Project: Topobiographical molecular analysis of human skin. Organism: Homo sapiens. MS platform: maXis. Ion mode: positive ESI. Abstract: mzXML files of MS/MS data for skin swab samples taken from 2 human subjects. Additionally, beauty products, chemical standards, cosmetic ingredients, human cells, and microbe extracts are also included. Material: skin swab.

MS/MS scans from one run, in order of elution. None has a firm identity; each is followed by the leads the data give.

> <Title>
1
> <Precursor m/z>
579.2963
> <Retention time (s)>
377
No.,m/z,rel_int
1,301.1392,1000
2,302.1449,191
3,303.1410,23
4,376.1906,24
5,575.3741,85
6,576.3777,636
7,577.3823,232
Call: Best ion formula, uncertain: C32H44NaO8+. This scan alone may not settle the call. Some main peaks are unassigned, so the spectrum may be mixed.

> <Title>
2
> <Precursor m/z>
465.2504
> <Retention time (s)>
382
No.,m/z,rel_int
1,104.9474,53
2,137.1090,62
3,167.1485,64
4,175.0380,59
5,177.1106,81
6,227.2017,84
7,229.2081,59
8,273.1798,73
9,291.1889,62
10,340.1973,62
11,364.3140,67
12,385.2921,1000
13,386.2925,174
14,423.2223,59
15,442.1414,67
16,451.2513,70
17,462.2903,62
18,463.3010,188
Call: Tentatively CCCCCCCCCCCCOCCOCCOCCOCCOS(=O)(=O)O or a related isomer (C20H42O8S, [M+Na]+). This scan alone may not settle the call.
Structure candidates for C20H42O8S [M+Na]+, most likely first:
CCCCCCCCCCCCOCCOCCOCCOCCOS(=O)(=O)O (0.59)
something else (0.41)
Peak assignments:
177.1106 C8H17O4+
227.2017 C14H27O2+
385.2921 C20H42NaO5+ loss of SO3

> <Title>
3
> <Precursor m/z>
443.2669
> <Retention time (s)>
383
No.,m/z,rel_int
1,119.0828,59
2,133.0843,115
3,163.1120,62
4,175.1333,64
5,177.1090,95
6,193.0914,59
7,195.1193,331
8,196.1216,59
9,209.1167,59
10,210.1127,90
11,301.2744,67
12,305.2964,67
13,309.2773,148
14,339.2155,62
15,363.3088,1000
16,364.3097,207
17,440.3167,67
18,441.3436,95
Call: Tentatively CCCCCCCCCCCCOCCOCCOCCOCCOS(=O)(=O)O or a related isomer (C20H42O8S, [M+H]+). This scan alone may not settle the call.
Structure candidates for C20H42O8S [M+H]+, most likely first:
CCCCCCCCCCCCOCCOCCOCCOCCOS(=O)(=O)O (0.51)
something else (0.49)
Peak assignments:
133.0843 C6H13O3+
163.1120 C11H15O+
175.1333 C9H19O3+
209.1167 C12H17O3+
301.2744 C18H37O3+ loss of C2H6O5S
363.3088 C20H43O5+ loss of SO3

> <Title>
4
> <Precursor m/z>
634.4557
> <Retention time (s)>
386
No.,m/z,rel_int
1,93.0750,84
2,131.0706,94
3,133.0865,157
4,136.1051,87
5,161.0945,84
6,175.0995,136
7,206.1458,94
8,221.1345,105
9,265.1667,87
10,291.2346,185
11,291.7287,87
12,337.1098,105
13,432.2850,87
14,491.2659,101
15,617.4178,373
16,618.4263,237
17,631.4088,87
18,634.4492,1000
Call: Best ion formula, uncertain: C33H64NO10+. This scan alone may not settle the call.

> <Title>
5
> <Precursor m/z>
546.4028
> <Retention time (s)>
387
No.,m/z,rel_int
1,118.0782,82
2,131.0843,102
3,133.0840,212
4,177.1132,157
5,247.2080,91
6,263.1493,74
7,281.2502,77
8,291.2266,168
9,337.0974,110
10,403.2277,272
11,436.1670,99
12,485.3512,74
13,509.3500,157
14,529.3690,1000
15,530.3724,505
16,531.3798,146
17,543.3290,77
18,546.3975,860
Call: Likely formula C29H52O8 ([M+NH4]+, ion C29H56NO8+). This scan alone may not settle the call.
Peak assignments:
131.0843 C10H11+
263.1493 C12H23O6+
403.2277 C20H35O8+ loss of C9H21N
529.3690 C29H53O8+ loss of NH3
546.3975 precursor

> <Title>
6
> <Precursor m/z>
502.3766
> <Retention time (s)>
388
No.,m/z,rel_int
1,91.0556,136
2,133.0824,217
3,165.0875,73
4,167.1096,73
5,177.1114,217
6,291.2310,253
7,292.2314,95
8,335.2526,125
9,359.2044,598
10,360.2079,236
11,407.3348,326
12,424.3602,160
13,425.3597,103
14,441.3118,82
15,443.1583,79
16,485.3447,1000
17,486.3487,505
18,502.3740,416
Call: Likely formula C27H48O7 ([M+NH4]+, ion C27H52NO7+). This scan alone may not settle the call.
Structure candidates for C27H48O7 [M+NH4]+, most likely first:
CCCCCCC(C)(C)c1ccc(OCCOCCOCCOCCOCCOCCO)cc1 (0.13)
CCCCCCCCCc1ccc(OCCOCCOCCOCCOCCOCCO)cc1 (0.03)
something else (0.84)
Peak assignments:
91.0556 C7H7+
359.2044 C18H31O7+ loss of C9H21N
407.3348 C22H47O6+ loss of C5H5NO
425.3597 C26H49O4+ loss of CH3NO3
485.3447 C27H49O7+ loss of NH3
502.3740 precursor

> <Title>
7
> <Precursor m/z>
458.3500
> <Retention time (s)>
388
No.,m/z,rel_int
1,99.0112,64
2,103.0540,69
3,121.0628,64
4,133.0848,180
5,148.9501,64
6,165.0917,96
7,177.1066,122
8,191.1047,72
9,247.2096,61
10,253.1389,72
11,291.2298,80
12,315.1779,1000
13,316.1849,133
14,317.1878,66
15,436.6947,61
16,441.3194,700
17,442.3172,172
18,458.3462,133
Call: Tentatively CCCCCCC(C)(C)c1ccc(OCCOCCOCCOCCOCCO)cc1 or a related isomer (C25H44O6, [M+NH4]+). Likely class: Benzene and substituted derivatives.
Structure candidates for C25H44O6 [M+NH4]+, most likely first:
CCCCCCC(C)(C)c1ccc(OCCOCCOCCOCCOCCO)cc1 (0.42)
CCCCCCCCCc1ccc(OCCOCCOCCOCCOCCO)cc1 (0.06)
CCCCCC(C)(CC)c1ccc(OCCOCCOCCOCCOCCO)cc1 (0.04)
something else (0.48)
Peak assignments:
103.0540 C8H7+
121.0628 C8H9O+
165.0917 C10H13O2+
191.1047 C12H15O2+
315.1779 C16H27O6+ loss of C9H21N
441.3194 C25H45O6+ loss of NH3
442.3172 C24H44NO6+ loss of CH4
458.3462 precursor

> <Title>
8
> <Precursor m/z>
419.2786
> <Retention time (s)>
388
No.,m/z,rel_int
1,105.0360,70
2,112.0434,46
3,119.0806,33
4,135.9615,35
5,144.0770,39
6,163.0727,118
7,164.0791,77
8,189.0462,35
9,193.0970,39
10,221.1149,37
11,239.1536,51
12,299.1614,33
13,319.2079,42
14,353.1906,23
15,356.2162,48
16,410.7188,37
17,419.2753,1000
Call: The ion is C23H40NaO5+. Another ion of the same compound would help confirm this.

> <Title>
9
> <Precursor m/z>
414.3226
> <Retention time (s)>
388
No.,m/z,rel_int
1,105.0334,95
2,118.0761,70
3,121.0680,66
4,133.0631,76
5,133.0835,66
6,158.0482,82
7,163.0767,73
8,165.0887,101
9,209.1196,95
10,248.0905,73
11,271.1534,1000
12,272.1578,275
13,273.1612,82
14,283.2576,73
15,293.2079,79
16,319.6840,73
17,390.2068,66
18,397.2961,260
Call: Likely formula C23H40O5 ([M+NH4]+, ion C23H44NO5+).
Structure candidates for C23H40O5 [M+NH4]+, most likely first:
CCCCCCC(C)(C)c1ccc(OCCOCCOCCOCCO)cc1 (0.49)
nonoxynol 4, CCCCCCCCCc1ccc(OCCOCCOCCOCCO)cc1 (0.11)
something else (0.40)
Peak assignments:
105.0334 C7H5O+
133.0631 C9H9O+
165.0887 C10H13O2+
271.1534 C14H23O5+ loss of C9H21N
397.2961 C23H41O5+ loss of NH3

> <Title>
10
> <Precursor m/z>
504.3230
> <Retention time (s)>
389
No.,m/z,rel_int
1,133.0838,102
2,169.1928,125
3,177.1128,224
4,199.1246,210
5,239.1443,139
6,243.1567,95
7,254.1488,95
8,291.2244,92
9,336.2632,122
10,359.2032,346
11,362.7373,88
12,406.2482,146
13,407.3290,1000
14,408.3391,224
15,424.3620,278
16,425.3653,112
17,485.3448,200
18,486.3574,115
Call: Best ion formula, uncertain: C22H50NO9S+. This scan alone may not settle the call.

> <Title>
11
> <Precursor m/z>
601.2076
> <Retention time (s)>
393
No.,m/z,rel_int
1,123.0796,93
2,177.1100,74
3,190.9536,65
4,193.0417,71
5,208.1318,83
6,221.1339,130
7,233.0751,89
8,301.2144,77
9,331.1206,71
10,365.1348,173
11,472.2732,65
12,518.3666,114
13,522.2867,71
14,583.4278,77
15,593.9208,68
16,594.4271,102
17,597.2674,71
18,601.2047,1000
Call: Best ion formula, uncertain: C32H34NaO10+. Another ion of the same compound would help confirm this.

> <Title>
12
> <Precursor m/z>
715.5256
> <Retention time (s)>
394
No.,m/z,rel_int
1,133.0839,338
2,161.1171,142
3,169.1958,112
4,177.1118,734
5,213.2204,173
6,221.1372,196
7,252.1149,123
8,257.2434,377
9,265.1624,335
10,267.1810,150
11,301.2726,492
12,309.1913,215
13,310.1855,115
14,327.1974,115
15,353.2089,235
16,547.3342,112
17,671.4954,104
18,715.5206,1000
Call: Likely formula C36H74O13 ([M+H]+, ion C36H75O13+).
Structure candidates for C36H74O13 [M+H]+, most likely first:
CCCCCCCCCCCCOCCOCCOCCOCCOCCOCCOCCOCCOCCOCCOCCOCCO (0.38)
CCCCCCCCCCCCC(O)COCCOCCOCCOCCOCCOCCOCCOCCOCCOCCOCCO (0.05)
something else (0.57)
Peak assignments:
133.0839 C6H13O3+
161.1171 C8H17O3+
169.1958 C12H25+
177.1118 C8H17O4+
213.2204 C14H29O+
221.1372 C10H21O5+
257.2434 C16H33O2+
265.1624 C12H25O6+
267.1810 C12H27O6+
301.2726 C18H37O3+
309.1913 C14H29O7+
353.2089 C23H29O3+
547.3342 C24H51O13+ loss of C12H24
671.4954 C34H71O12+ loss of C2H4O
715.5206 precursor

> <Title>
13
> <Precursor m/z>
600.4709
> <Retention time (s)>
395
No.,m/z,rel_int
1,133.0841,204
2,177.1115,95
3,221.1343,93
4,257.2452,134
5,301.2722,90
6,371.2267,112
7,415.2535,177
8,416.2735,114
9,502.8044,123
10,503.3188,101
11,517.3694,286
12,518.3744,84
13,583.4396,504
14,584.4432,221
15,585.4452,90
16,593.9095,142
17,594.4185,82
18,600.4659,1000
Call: Tentatively Polidocanol, CCCCCCCCCCCCOCCOCCOCCOCCOCCOCCOCCOCCOCCO or a related isomer (C30H62O10, [M+NH4]+).

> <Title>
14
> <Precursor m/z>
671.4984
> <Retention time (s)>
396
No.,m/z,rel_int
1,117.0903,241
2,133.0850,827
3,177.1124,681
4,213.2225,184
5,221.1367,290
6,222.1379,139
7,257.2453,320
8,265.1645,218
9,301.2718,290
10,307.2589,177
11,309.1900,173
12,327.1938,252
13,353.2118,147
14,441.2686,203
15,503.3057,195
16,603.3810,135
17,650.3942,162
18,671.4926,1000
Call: Tentatively CCCCCCCCCCCCOCCOCCOCCOCCOCCOCCOCCOCCOCCOCCOCCO or a related isomer (C34H70O12, [M+H]+). Likely class: Organooxygen compounds. This scan alone may not settle the call.
Structure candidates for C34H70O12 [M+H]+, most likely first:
CCCCCCCCCCCCOCCOCCOCCOCCOCCOCCOCCOCCOCCOCCOCCO (0.36)
something else (0.64)
Peak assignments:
117.0903 C6H13O2+
133.0850 C6H13O3+
177.1124 C8H17O4+
213.2225 C14H29O+
221.1367 C10H21O5+
257.2453 C16H33O2+
265.1645 C12H25O6+
301.2718 C18H37O3+
307.2589 C20H35O2+
309.1900 C14H29O7+
327.1938 C21H27O3+
441.2686 C20H41O10+
503.3057 C22H47O12+ loss of C12H24
671.4926 precursor

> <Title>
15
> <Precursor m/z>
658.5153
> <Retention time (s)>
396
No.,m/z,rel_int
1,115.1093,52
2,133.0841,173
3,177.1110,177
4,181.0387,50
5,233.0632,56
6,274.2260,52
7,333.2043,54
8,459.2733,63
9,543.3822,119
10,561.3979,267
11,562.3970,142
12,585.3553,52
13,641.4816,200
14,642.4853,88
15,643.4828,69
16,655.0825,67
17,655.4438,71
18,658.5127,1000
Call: Best ion formula, uncertain: C33H72NO11+. This scan alone may not settle the call.

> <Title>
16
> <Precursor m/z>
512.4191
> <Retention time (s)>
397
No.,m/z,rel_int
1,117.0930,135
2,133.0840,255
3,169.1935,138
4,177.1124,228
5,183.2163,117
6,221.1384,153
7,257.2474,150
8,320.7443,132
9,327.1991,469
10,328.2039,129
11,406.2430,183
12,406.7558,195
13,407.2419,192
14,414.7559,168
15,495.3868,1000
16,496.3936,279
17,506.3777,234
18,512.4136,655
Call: [M+NH4]+ of C26H54O8; probably Dodecylheptaglycol, CCCCCCCCCCCCOCCOCCOCCOCCOCCOCCOCCO or a near isomer.
Structure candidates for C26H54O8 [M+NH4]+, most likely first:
Dodecylheptaglycol, CCCCCCCCCCCCOCCOCCOCCOCCOCCOCCOCCO (0.72)
something else (0.28)
Peak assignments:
133.0840 C6H13O3+
169.1935 C12H25+
177.1124 C8H17O4+
221.1384 C10H21O5+
257.2474 C16H33O2+
327.1991 C14H31O8+ loss of C12H27N
495.3868 C26H55O8+ loss of NH3
512.4136 precursor

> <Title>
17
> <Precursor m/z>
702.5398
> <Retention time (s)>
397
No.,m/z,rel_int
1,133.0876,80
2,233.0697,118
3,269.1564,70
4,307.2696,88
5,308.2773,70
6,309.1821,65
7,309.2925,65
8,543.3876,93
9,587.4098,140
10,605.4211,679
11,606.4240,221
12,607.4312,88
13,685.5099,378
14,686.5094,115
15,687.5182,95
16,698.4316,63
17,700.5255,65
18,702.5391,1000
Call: Best ion formula, uncertain: C35H76NO12+. This scan alone may not settle the call.

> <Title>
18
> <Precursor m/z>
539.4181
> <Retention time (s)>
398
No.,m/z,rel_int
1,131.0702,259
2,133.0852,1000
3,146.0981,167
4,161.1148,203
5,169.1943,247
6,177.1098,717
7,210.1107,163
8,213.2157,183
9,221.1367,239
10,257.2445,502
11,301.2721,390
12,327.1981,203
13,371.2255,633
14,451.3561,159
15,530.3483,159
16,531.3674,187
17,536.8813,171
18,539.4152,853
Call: Likely formula C28H58O9 ([M+H]+, ion C28H59O9+). Likely class: Organooxygen compounds.
Structure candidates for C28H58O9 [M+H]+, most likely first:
Octaethylene glycol monododecyl ether, CCCCCCCCCCCCOCCOCCOCCOCCOCCOCCOCCOCCO (0.47)
CCCCCCCCCCCCC(O)COCCOCCOCCOCCOCCOCCOCCO (0.05)
something else (0.48)
Peak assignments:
131.0702 C6H11O3+
133.0852 C6H13O3+
161.1148 C8H17O3+
169.1943 C12H25+
177.1098 C8H17O4+
221.1367 C10H21O5+
257.2445 C16H33O2+
301.2721 C18H37O3+
327.1981 C14H31O8+
371.2255 C16H35O9+ loss of C12H24
451.3561 C24H51O7+ loss of C4H8O2
539.4152 precursor

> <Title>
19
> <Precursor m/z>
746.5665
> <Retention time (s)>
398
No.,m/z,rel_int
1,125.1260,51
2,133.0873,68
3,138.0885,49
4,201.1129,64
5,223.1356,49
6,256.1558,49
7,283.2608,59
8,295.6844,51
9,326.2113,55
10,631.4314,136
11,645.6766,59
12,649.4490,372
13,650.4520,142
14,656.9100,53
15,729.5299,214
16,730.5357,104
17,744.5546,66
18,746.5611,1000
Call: Best ion formula, uncertain: C37H80NO13+. This scan alone may not settle the call.

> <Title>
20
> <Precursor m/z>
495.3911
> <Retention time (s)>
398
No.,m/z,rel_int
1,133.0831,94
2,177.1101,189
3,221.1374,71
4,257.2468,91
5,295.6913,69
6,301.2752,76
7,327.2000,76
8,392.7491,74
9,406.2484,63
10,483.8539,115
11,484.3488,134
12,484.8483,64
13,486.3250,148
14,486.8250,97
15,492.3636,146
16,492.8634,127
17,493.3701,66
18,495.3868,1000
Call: Best ion formula, uncertain: C26H55O8+. This scan alone may not settle the call.

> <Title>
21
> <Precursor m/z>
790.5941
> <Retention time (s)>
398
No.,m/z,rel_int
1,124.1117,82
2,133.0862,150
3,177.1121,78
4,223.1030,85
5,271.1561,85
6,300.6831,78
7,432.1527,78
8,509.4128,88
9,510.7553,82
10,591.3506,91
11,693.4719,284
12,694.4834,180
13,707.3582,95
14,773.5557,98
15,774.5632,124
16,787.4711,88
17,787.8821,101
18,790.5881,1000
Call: Best ion formula, uncertain: C39H84NO14+. This scan alone may not settle the call.

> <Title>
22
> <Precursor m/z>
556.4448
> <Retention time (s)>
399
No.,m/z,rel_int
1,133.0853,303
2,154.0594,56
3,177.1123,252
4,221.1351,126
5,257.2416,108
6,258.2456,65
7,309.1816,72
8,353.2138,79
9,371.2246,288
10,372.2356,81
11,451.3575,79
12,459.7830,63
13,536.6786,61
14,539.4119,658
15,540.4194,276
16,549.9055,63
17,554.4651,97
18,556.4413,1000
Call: Likely formula C28H58O9 ([M+NH4]+, ion C28H62NO9+).
Structure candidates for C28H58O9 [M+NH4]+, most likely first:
Octaethylene glycol monododecyl ether, CCCCCCCCCCCCOCCOCCOCCOCCOCCOCCOCCOCCO (0.47)
something else (0.53)
Peak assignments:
133.0853 C6H13O3+
177.1123 C8H17O4+
221.1351 C10H21O5+
371.2246 C16H35O9+ loss of C12H27N
451.3575 C24H51O7+ loss of C4H11NO2
539.4119 C28H59O9+ loss of NH3
556.4413 precursor

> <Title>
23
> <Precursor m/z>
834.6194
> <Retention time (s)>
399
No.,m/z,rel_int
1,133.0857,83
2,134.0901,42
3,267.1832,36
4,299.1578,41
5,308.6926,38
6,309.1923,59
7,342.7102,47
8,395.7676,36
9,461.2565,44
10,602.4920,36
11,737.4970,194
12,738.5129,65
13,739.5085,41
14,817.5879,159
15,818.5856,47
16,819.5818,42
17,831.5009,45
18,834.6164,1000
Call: Best ion formula, uncertain: C41H88NO15+. This scan alone may not settle the call.

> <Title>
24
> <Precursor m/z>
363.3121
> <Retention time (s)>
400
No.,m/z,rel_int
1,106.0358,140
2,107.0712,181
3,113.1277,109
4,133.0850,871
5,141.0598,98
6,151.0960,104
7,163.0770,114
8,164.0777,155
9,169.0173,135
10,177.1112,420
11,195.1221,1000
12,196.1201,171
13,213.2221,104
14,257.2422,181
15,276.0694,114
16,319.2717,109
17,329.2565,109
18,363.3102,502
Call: Tentatively 3,6,9,12-Tetraoxatetracosan-1-ol, CCCCCCCCCCCCOCCOCCOCCOCCO or a related isomer (C20H42O5, [M+H]+). Likely class: Organooxygen compounds.
Structure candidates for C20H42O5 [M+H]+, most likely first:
3,6,9,12-Tetraoxatetracosan-1-ol, CCCCCCCCCCCCOCCOCCOCCOCCO (0.55)
2-[2-[2-[2-(3-methylundecoxy)ethoxy]ethoxy]ethoxy]ethanol, CCCCCCCCC(C)CCOCCOCCOCCOCCO (0.04)
2-[2-[2-[2-(5-methylundecoxy)ethoxy]ethoxy]ethoxy]ethanol, CCCCCCC(C)CCCCOCCOCCOCCOCCO (0.04)
something else (0.37)
Peak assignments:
107.0712 C4H11O3+
151.0960 C6H15O4+
195.1221 C8H19O5+ loss of C12H24
213.2221 C14H29O+ loss of C6H14O4
363.3102 precursor

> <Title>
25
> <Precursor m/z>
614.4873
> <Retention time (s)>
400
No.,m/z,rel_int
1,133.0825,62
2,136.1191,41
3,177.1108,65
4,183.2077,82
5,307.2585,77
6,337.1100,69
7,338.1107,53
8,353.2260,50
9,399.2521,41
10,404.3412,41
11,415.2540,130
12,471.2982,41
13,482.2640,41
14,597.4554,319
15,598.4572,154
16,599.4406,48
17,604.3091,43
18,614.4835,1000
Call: Best ion formula, uncertain: C31H68NO10+. This scan alone may not settle the call.
